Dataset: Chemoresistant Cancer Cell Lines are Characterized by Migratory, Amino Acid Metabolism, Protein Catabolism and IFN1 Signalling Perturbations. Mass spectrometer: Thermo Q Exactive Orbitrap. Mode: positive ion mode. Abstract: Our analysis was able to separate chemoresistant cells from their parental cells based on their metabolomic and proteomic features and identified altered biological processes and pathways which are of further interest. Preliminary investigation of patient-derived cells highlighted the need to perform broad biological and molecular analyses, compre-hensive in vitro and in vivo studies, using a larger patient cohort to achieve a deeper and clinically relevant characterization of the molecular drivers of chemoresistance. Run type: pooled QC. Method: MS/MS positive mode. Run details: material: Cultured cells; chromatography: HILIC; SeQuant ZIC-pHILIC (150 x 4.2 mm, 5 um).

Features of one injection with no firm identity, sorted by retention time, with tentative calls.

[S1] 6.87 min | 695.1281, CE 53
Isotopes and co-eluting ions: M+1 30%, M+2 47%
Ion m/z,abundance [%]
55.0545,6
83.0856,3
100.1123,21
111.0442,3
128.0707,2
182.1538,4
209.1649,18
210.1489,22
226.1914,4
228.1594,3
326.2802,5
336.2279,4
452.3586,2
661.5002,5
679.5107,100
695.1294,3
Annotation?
By mass alone: 100.1123 C6H14N+, 55.0545 C4H7+.

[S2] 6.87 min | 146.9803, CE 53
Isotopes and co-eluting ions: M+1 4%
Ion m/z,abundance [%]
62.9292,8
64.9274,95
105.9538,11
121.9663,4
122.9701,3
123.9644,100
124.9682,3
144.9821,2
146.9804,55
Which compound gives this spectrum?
Reads as inorganic or metal-containing ion. Confidence 0.80.

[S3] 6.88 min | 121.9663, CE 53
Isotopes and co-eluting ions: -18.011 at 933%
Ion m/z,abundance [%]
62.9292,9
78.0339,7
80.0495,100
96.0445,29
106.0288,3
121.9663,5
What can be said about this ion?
Unknown.

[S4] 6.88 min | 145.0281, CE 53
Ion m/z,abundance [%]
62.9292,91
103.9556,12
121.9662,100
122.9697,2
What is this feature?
Reads as inorganic or metal-containing ion. Confidence 0.80. The spectrum may be mixed.

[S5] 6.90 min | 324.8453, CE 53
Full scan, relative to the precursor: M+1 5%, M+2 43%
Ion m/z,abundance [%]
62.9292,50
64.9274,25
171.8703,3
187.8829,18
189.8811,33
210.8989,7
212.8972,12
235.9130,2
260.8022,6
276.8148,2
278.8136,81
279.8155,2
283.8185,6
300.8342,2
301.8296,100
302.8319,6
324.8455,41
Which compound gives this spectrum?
Reads as inorganic or metal-containing ion. Confidence 0.80.

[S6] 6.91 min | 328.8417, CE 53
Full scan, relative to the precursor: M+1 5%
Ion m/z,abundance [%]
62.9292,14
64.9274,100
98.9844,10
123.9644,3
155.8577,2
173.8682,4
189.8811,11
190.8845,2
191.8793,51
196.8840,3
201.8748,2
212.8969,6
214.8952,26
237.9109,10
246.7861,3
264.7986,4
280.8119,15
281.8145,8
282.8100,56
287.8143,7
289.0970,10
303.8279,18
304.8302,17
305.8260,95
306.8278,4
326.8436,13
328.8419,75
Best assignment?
Reads as inorganic or metal-containing ion. Confidence 0.80.

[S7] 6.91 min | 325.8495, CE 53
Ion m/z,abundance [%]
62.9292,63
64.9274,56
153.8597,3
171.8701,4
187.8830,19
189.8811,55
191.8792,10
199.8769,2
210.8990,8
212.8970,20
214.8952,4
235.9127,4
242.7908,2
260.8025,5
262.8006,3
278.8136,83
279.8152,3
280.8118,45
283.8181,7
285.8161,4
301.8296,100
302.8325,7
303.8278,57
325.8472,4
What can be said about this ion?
Reads as inorganic or metal-containing ion. Confidence 0.80.

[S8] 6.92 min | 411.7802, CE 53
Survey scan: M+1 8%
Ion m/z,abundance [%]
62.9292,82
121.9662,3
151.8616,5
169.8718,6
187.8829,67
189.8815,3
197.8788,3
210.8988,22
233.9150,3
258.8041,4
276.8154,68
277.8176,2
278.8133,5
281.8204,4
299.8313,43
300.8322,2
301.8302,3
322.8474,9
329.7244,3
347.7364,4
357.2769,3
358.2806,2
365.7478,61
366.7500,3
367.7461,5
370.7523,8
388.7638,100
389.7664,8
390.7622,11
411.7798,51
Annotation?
Reads as inorganic or metal-containing ion. Confidence 0.80.

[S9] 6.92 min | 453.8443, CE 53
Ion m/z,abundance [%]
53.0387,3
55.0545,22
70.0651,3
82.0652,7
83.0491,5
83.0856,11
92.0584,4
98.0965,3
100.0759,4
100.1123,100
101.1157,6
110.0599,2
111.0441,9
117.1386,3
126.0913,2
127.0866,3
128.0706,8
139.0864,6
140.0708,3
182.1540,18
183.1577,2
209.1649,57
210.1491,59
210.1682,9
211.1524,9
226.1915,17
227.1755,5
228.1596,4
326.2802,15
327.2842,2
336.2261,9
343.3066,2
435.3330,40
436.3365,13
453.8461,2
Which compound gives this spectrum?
By mass alone: 139.0864 C7H11N2O+, 128.0706 C6H10NO2+, 111.0441 C6H7O2+, 100.1123 C6H14N+, 83.0856 C6H11+, 83.0491 C5H7O+, 82.0652 C5H8N+, 55.0545 C4H7+. The spectrum may be mixed.

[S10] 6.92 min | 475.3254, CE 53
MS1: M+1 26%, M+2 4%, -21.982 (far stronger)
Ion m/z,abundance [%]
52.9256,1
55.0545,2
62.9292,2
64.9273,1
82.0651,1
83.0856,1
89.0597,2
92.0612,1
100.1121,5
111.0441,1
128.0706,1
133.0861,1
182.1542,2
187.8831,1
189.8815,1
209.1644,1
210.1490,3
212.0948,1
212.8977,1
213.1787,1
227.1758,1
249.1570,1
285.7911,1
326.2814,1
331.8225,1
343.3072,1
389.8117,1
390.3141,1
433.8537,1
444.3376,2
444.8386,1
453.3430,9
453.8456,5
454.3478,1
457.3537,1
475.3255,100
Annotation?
By mass alone: 133.0861 C6H13O3+, 128.0706 C6H10NO2+, 111.0441 C6H7O2+, 100.1121 C6H14N+, 89.0597 C4H9O2+, 83.0856 C6H11+, 82.0651 C5H8N+, 55.0545 C4H7+.

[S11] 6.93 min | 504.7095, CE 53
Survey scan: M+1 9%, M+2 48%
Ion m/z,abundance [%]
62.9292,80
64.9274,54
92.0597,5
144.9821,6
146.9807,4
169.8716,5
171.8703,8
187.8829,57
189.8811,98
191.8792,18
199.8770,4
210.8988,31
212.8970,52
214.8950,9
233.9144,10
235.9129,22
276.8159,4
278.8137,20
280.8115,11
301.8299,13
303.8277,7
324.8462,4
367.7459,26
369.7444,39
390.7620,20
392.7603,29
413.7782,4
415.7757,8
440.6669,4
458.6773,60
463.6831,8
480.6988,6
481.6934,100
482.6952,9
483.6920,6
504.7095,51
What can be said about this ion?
Reads as inorganic or metal-containing ion. Confidence 0.80.

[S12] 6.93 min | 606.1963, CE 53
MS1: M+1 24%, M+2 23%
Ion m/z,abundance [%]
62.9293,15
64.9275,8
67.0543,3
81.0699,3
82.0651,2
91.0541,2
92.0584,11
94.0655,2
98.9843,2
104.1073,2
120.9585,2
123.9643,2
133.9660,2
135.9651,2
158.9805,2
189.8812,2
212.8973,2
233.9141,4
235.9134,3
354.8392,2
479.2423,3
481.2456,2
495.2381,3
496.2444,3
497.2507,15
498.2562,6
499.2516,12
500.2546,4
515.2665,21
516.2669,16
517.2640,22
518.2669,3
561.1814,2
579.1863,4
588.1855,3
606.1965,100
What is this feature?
Neutral losses: H2O to 588.1855, HCN to 579.1863. By mass alone: 104.1073 C5H14NO+, 94.0655 C6H8N+, 91.0541 C7H7+, 82.0651 C5H8N+, 81.0699 C6H9+, 67.0543 C5H7+.

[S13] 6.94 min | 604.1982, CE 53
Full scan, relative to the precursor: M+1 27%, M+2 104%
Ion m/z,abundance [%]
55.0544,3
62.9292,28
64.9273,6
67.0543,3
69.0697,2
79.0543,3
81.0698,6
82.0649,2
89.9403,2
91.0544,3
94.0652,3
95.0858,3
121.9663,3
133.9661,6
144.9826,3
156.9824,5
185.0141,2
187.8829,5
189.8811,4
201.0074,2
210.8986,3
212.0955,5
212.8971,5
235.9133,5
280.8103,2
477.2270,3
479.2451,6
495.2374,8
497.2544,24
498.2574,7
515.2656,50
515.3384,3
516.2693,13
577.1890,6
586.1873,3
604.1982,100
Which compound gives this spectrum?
Neutral losses: HCN to 577.1890. By mass alone: 95.0858 C7H11+, 94.0652 C6H8N+, 91.0544 C7H7+, 81.0698 C6H9+, 79.0543 C6H7+, 67.0543 C5H7+, 55.0544 C4H7+.

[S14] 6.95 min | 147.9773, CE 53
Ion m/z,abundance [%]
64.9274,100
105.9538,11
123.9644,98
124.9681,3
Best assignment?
Reads as inorganic or metal-containing ion. Confidence 0.80. The spectrum may be mixed.

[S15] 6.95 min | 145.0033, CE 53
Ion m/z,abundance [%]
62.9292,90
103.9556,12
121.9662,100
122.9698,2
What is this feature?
Reads as inorganic or metal-containing ion. Confidence 0.80. The spectrum may be mixed.

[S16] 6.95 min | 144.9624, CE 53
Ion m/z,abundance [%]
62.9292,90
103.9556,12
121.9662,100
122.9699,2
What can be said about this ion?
Reads as inorganic or metal-containing ion. Confidence 0.80. The spectrum may be mixed.
